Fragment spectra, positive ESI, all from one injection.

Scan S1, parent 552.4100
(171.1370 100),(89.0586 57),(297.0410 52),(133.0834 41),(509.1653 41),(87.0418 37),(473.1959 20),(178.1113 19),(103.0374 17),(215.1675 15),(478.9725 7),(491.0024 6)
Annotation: Ion formula probably C28H58NO9+. tR 380 s.

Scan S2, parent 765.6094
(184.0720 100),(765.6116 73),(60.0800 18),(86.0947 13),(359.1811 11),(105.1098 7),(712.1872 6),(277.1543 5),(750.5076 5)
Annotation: Ion formula probably C41H86N2O8P+. This scan alone may not settle the call. tR 436 s.
Peak formulas, by exact mass: 60.0800 C3H10N+; 184.0720 C9H12O4+•; 277.1543 C15H21N2O3+; 765.6116 precursor

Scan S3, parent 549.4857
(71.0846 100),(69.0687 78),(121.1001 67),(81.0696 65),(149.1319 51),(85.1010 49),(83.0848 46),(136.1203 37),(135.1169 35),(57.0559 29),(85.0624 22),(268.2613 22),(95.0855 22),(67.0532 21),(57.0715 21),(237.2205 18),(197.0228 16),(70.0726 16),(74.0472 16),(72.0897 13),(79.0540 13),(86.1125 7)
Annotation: Ion formula probably C35H65O4+. Class: Glycerolipids. tR 473 s.
Peak formulas, by exact mass: 67.0532 C5H7+; 71.0846 C5H11+; 79.0540 C6H7+; 81.0696 C6H9+; 83.0848 C6H11+; 85.1010 C6H13+; 95.0855 C7H11+; 121.1001 C9H13+; 135.1169 C10H15+; 149.1319 C11H17+; 237.2205 C16H29O+

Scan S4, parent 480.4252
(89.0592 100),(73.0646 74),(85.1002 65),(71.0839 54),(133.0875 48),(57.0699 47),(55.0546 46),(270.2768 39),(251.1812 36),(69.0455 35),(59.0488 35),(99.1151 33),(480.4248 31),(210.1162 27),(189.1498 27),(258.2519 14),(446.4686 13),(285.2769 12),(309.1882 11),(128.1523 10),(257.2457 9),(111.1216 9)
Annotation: Likely formula C26H54O6 ([M+NH4]+, ion C26H58NO6+). Class: Organooxygen compounds. tR 495 s.
Peak formulas, by exact mass: 55.0546 C4H7+; 57.0699 C4H9+; 59.0488 C3H7O+; 73.0646 C4H9O+; 85.1002 C6H13+; 480.4248 precursor
Possible structures for C26H54O6 [M+NH4]+ (probability): 0.38 2-[2-[2-[2-(2-hexadecoxyethoxy)ethoxy]ethoxy]ethoxy]ethanol, CCCCCCCCCCCCCCCCOCCOCCOCCOCCOCCO; 0.04 CCCCCCCCC(CCCCCC)COCCOCCOCCOCCOCCO; 0.03 CCCCCCCCOCCOCCOCCOCCOCCOCCCCCCCC; 0.03 CCCCCCCCCCCCOCCOCCOCCOCCOCCOCCCC; 0.52 something else

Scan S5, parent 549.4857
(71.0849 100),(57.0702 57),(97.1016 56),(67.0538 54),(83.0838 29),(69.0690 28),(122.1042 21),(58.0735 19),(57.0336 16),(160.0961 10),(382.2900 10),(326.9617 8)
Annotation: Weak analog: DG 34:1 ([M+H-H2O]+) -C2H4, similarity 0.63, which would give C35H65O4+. Formula candidates: C35H65O4+ (score 0.36, explains 65%); C33H66NaO4+ (score 0.10, explains 65%). Small ions: 97.1016 C7H13+, 71.0849 C5H11+, 69.0690 C5H9+, 67.0538 C5H7+, 57.0702 C4H9+, 57.0336 C3H5O+. tR 520 s.

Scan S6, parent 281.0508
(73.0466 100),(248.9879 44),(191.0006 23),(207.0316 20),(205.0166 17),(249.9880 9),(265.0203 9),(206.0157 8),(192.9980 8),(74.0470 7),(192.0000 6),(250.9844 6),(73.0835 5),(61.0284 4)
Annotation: Likely siloxane background ion. tR 540 s.

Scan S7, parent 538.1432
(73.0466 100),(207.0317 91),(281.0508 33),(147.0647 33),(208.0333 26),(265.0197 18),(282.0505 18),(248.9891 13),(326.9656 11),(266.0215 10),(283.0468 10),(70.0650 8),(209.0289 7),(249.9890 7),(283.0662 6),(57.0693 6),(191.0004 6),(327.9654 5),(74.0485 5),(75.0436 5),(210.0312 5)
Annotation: Likely siloxane background ion. tR 541 s.

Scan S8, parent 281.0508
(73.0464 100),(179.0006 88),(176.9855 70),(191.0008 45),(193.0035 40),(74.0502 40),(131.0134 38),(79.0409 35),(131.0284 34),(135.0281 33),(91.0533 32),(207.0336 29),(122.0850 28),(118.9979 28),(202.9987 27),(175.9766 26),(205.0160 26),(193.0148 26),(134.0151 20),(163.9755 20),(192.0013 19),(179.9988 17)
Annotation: Mass differences fit C6H10O5 to 118.9979. Small ions: 91.0533 C7H7+. tR 589 s.

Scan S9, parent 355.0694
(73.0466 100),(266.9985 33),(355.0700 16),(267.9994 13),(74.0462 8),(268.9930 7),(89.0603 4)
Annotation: Likely siloxane background ion. tR 623 s.

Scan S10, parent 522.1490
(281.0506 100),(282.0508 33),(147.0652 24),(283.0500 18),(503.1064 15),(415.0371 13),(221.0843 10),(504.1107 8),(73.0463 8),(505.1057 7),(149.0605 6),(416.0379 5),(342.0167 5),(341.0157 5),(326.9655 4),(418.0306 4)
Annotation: Likely siloxane background ion. tR 630 s.

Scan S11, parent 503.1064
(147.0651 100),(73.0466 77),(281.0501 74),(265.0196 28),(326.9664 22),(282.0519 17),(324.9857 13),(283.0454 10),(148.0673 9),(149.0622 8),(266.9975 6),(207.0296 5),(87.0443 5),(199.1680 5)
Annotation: Likely siloxane background ion. tR 645 s.

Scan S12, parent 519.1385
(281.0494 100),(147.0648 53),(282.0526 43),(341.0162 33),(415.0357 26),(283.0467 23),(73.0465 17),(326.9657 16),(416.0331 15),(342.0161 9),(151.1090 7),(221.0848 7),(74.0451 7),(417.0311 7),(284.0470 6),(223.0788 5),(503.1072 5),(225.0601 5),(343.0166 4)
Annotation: Likely siloxane background ion. tR 648 s.

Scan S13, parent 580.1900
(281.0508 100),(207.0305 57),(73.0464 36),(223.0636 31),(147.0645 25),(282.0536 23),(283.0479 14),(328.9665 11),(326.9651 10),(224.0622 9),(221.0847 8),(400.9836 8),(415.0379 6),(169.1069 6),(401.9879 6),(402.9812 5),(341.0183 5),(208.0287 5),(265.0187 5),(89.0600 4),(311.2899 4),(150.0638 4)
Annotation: Likely siloxane background ion. tR 652 s.

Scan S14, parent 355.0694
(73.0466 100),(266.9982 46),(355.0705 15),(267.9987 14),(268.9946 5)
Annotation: Likely siloxane background ion. tR 697 s.

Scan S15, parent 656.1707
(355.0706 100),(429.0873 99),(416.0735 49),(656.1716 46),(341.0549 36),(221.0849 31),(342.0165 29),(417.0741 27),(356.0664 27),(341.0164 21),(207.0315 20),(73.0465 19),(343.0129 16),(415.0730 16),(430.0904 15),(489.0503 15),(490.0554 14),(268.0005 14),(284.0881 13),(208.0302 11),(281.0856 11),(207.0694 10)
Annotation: Likely siloxane background ion. This scan alone may not settle the call. tR 711 s.

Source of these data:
MS platform: 6545 Q-TOF LC/MS
Study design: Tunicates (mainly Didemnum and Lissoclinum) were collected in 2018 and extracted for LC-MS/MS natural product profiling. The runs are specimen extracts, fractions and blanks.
This injection: method: Agilent 6545 Q-TOF LC/MS; run type: blank
Title: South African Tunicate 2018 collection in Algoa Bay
